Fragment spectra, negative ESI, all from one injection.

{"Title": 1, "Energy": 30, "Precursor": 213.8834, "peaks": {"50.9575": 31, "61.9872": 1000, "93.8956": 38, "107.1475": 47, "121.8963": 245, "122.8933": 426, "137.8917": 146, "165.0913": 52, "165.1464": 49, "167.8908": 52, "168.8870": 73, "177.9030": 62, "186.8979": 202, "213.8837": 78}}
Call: Likely inorganic or metal-containing ion. Eluted at 8.2 min.

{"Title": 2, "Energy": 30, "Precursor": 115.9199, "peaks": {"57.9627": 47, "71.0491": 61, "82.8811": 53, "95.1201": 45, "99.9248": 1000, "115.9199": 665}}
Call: Likely inorganic or metal-containing ion. Eluted at 8.2 min.

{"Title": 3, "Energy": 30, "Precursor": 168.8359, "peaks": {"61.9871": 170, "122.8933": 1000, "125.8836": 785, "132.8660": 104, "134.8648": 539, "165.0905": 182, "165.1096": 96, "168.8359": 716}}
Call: Likely inorganic or metal-containing ion. Eluted at 8.2 min.

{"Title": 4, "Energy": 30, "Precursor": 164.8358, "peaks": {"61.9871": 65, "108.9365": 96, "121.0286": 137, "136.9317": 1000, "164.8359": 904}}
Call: Likely inorganic or metal-containing ion. The spectrum may be mixed. Eluted at 8.2 min.

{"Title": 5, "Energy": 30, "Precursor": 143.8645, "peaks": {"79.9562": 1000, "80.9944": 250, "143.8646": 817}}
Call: Likely inorganic or metal-containing ion. A better scan would help confirm this. The spectrum may be mixed. Eluted at 8.2 min.

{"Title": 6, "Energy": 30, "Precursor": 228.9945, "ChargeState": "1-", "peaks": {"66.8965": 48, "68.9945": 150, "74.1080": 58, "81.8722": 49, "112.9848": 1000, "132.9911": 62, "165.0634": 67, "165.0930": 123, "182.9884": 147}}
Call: The ion is C4H3F6O4-. A better scan would help confirm this. Eluted at 8.2 min.
Fragment ions: m/z 68.9945 CF3- (C3H3F3O4 lost); m/z 112.9848 C2F3O2- (C2H3F3O2 lost); m/z 132.9911 C2HF4O2- (C2H2F2O2 lost); m/z 182.9884 C3HF6O2- (CH2O2 lost)

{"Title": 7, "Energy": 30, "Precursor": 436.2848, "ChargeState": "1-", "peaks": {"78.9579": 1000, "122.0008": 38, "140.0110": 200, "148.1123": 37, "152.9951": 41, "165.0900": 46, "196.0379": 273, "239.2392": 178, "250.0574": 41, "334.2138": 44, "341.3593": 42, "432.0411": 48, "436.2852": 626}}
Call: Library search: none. Formula candidates: C21H43NO6P- 0.42. Eluted at 8.2 min.

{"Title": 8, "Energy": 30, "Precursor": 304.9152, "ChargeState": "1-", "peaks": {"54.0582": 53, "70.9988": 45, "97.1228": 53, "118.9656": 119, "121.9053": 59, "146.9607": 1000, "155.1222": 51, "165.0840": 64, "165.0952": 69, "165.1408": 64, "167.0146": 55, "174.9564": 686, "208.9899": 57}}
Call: Likely inorganic or metal-containing ion. Eluted at 8.2 min.

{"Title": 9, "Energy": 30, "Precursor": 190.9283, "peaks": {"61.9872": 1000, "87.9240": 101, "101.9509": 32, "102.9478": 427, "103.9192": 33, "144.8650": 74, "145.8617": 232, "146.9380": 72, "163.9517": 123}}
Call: Likely inorganic or metal-containing ion. Eluted at 8.2 min.

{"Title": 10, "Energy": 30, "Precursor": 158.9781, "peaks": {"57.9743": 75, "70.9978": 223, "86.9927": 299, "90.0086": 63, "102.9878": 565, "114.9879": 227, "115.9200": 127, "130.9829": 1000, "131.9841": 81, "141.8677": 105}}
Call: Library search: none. No formula scored well. Precursor loses CO to 130.9829, CO2 to 114.9879. Eluted at 8.2 min.

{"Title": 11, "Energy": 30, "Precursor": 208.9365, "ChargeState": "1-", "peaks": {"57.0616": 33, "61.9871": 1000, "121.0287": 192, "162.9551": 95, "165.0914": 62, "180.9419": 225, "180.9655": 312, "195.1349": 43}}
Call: Likely inorganic or metal-containing ion. Eluted at 8.2 min.

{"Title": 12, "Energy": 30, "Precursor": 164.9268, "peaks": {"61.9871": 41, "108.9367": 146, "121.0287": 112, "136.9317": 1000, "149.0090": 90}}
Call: Likely inorganic or metal-containing ion. The spectrum may be mixed. Eluted at 8.2 min.

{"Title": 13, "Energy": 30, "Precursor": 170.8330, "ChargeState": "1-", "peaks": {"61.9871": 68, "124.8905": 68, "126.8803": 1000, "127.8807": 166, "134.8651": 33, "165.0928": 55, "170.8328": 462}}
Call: Likely inorganic or metal-containing ion. The spectrum may be mixed. Eluted at 8.2 min.

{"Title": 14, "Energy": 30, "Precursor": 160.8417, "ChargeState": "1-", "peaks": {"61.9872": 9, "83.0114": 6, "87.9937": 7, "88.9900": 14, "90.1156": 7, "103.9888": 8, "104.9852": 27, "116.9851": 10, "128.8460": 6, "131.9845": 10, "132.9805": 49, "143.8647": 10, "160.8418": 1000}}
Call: Likely inorganic or metal-containing ion. Eluted at 8.2 min.

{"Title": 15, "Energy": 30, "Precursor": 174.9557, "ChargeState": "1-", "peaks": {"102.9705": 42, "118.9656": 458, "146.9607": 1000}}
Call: Likely inorganic or metal-containing ion. Eluted at 8.2 min.

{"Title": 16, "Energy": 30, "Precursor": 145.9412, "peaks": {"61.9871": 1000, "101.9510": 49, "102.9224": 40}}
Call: Likely inorganic or metal-containing ion. The spectrum may be mixed. Eluted at 8.2 min.

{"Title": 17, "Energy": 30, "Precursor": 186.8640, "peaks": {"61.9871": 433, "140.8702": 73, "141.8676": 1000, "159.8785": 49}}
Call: Likely inorganic or metal-containing ion. Eluted at 8.2 min.

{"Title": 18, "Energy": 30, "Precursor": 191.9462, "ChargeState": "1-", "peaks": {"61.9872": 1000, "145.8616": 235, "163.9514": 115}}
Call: Likely inorganic or metal-containing ion. Eluted at 8.2 min.

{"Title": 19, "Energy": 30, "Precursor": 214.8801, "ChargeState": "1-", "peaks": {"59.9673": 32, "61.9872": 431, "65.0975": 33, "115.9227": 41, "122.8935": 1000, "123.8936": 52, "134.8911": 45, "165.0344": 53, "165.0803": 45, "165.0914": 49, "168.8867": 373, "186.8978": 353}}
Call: Likely inorganic or metal-containing ion. Eluted at 8.2 min.

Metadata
Sample origin: Homo sapiens
Acquired on: Thermo Q Exactive Orbitrap
This injection: treatment: normoxia (control); strain: T24 bladder cancer cell line; method: negative mode, reversed phase; material: cultured cells; time: 24 h; chromatography: Reversed phase; Acquity UPLC HSS T3 (150 x 2.1mm,1.8um)
Data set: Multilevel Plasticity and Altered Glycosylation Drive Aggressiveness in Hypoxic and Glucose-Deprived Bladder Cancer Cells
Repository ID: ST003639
